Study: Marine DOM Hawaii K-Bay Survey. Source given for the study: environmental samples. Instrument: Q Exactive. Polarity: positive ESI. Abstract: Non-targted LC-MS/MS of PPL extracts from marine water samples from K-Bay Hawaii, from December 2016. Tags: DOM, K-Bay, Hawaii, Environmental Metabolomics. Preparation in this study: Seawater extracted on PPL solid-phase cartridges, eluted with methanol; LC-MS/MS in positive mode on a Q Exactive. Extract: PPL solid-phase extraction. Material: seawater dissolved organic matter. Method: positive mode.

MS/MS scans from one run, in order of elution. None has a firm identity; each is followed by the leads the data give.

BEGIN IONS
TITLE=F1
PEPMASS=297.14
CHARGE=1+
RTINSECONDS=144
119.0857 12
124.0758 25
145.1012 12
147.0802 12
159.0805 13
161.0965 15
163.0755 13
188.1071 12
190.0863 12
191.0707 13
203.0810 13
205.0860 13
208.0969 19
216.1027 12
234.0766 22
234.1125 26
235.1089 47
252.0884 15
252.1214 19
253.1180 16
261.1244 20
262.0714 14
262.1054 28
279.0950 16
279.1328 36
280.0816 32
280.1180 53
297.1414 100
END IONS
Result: By mass alone: 145.1012 C11H13+, 124.0758 C7H10NO+, 119.0857 C9H11+. No formula scored well. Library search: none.

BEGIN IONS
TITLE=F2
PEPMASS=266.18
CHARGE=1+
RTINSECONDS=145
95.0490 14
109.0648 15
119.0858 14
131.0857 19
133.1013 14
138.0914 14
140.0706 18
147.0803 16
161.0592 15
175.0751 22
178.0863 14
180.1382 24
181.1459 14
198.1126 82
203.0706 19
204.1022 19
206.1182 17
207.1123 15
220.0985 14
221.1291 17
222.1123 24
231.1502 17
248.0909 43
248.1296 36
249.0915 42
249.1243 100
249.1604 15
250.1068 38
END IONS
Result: No formula scored well. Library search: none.

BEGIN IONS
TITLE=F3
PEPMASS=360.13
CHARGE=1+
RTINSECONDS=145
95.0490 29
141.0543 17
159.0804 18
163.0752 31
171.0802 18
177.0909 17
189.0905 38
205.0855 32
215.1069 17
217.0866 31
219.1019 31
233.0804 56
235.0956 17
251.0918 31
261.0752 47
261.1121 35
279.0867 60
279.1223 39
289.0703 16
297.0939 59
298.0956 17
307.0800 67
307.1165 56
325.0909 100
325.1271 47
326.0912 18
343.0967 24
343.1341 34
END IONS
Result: No formula scored well. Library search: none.

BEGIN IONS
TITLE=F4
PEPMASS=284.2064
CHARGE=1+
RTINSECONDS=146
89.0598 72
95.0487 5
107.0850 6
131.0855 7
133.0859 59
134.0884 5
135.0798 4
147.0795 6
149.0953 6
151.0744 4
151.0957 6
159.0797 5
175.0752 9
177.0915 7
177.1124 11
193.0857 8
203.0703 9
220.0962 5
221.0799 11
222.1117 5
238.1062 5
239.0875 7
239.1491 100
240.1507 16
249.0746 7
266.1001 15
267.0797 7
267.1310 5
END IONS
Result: No formula scored well. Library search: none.

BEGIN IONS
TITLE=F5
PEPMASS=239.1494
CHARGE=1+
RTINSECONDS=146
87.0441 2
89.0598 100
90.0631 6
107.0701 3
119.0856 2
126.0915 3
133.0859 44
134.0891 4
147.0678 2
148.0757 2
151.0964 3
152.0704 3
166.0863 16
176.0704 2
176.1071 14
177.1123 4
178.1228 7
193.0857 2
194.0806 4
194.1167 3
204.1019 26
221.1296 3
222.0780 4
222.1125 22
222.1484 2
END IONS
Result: By mass alone: 133.0859 C6H13O3+, 89.0598 C4H9O2+. Commonly read as 133.0859 (polyethylene glycol unit), 89.0598 (polyethylene glycol unit), though other structures fit. No formula scored well. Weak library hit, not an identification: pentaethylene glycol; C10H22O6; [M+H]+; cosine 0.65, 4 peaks.

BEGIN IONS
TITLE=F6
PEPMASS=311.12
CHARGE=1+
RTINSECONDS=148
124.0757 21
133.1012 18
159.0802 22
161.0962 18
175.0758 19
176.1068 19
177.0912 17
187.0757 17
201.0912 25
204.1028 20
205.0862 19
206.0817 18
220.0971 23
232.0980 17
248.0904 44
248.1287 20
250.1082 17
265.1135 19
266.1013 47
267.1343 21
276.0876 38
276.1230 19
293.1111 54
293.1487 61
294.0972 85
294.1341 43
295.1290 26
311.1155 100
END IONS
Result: By mass alone: 133.1012 C10H13+, 124.0757 C7H10NO+. No formula scored well. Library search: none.

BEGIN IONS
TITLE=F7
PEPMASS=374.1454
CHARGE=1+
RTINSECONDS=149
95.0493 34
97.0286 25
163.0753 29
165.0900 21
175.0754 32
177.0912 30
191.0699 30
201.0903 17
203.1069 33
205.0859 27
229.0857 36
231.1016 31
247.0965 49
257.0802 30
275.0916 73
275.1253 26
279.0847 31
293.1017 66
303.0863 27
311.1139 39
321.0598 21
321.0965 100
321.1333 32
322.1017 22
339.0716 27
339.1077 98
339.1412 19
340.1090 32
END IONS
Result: By mass alone: 97.0286 C5H5O2+, 95.0493 C6H7O+. No formula scored well. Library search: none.

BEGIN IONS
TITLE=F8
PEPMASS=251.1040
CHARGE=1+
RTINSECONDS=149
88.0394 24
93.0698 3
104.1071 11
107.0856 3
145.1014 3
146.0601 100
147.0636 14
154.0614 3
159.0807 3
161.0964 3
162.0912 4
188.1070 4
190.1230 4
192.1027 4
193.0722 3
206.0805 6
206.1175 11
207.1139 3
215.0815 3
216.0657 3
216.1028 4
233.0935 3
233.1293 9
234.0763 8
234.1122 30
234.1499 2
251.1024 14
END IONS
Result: By mass alone: 88.0394 C3H6NO2+. No formula scored well. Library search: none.

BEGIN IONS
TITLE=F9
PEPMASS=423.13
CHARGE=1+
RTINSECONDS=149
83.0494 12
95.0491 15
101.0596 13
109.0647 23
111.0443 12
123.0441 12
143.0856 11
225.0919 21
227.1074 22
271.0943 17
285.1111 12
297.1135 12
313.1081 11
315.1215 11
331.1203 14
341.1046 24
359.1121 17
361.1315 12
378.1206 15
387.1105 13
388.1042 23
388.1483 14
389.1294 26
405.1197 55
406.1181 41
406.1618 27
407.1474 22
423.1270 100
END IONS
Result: By mass alone: 143.0856 C11H11+, 123.0441 C7H7O2+, 111.0443 C6H7O2+, 83.0494 C5H7O+. No formula scored well. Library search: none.

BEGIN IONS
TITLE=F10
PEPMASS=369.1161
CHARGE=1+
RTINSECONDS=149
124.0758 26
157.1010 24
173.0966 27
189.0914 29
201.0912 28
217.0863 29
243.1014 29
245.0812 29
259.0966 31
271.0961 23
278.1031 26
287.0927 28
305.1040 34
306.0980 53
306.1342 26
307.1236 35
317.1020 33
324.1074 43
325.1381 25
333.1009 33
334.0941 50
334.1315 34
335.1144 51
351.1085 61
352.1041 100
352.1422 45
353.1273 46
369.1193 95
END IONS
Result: Probably not a sample metabolite as such: calcium adduct ion, CaC15H25N2O4S+. Confidence 0.57.

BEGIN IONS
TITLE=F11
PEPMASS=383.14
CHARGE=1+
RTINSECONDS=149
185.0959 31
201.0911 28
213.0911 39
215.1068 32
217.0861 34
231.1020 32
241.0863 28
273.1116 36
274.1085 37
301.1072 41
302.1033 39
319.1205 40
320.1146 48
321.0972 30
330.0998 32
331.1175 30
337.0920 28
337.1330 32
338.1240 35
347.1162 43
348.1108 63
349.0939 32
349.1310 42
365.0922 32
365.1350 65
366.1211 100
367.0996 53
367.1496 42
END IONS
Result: Reads as metal adduct ion. Confidence 0.67.

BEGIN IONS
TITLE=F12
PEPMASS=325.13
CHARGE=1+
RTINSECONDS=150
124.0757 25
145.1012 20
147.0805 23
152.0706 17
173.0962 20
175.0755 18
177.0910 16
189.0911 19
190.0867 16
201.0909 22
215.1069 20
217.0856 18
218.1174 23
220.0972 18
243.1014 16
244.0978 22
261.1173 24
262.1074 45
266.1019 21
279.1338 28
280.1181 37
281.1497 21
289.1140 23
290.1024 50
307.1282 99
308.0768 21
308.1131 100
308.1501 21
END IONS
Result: Probably not a sample metabolite as such: calcium adduct ion, CaC13H26O5Na+. Confidence 0.71.

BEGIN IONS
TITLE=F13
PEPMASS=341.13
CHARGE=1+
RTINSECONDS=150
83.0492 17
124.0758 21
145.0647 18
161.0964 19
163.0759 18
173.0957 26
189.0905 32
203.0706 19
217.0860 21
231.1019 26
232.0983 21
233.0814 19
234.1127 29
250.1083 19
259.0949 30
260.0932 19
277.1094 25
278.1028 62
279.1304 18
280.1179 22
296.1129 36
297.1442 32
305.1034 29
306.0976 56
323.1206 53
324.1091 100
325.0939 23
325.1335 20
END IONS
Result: Reads as metal adduct ion. Confidence 0.65.

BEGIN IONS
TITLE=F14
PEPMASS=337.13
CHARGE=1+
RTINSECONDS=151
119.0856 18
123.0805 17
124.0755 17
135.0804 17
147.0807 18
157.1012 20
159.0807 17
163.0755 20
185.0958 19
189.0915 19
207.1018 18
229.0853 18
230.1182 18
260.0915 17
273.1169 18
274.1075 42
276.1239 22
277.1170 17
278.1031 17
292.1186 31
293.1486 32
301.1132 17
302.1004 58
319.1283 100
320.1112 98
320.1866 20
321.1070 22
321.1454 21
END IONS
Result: Reads as metal adduct ion. Confidence 0.65.

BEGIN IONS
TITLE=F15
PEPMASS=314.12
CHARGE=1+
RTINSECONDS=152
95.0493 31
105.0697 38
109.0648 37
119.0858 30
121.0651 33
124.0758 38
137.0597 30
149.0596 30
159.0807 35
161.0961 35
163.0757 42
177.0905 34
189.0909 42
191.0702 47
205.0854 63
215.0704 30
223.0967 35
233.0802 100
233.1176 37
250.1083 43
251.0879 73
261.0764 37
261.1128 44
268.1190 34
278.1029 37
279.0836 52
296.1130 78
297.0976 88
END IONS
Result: By mass alone: 124.0758 C7H10NO+, 121.0651 C8H9O+, 119.0858 C9H11+, 109.0648 C7H9O+, 105.0697 C8H9+, 95.0493 C6H7O+. No formula scored well. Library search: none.

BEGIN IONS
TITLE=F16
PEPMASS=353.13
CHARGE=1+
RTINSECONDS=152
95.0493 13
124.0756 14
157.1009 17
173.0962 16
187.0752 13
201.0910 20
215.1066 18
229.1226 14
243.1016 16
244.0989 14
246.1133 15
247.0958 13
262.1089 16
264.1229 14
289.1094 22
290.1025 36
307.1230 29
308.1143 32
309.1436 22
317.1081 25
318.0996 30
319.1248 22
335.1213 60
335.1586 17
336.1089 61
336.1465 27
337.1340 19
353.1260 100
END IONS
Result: By mass alone: 157.1009 C12H13+, 95.0493 C6H7O+. No formula scored well. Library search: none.

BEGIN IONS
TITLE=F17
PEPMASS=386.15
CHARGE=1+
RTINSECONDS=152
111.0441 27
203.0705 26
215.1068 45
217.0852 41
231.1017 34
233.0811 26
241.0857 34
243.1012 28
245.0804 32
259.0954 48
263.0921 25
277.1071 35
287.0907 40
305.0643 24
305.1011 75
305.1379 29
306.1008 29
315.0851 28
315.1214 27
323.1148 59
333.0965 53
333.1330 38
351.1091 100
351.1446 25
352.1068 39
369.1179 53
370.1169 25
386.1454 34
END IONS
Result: By mass alone: 111.0441 C6H7O2+. No formula scored well. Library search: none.

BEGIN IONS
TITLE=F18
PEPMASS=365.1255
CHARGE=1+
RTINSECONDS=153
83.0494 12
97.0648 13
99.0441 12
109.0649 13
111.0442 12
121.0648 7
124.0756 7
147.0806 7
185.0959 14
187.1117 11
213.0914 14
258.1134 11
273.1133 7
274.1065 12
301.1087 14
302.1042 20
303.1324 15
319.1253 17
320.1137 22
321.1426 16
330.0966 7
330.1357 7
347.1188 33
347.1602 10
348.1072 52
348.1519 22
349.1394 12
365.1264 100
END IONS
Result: Reads as metal adduct ion. Confidence 0.63.

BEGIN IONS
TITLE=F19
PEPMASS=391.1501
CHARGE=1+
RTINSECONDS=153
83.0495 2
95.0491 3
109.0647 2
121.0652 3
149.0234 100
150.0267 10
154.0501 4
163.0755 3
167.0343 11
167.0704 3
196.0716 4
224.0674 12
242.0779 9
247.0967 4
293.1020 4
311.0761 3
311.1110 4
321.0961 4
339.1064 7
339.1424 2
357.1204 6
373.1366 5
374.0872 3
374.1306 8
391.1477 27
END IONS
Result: No formula scored well. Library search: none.
